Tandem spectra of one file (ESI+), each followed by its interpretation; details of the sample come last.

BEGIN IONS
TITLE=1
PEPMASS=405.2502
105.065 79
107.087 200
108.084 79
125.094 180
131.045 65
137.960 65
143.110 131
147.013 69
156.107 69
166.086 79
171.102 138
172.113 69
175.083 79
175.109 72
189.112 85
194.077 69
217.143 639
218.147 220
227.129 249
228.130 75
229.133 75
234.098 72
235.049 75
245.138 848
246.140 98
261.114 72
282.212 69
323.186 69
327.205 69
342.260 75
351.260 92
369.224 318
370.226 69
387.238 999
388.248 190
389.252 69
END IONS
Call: Assigned ions: 387.238 C20H35O7+, 245.138 C12H21O5+, 217.143 C11H21O4+. Ion formula probably C20H37O8+. It comes off at 4.1 min.

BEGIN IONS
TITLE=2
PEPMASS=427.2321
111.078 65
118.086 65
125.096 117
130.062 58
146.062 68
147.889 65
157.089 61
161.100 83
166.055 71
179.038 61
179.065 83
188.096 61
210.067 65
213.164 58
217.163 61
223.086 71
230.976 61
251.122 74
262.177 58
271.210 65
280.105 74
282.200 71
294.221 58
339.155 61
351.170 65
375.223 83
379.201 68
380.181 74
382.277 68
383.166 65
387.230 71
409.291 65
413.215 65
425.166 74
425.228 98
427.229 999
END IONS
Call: The ion is C20H36NaO8+. This ion alone may not settle the call. It comes off at 4.1 min.

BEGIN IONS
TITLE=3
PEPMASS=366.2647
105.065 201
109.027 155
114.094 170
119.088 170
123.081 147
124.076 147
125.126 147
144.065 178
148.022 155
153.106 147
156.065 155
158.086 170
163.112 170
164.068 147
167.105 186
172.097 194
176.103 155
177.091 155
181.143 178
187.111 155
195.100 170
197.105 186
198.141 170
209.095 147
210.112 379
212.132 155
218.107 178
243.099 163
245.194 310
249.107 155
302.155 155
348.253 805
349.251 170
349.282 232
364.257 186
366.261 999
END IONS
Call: Ion formula probably C21H36NO4+. It comes off at 4.3 min.

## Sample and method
Sample origin: Homo sapiens
MS platform: maXis
Material: skin swab
Title: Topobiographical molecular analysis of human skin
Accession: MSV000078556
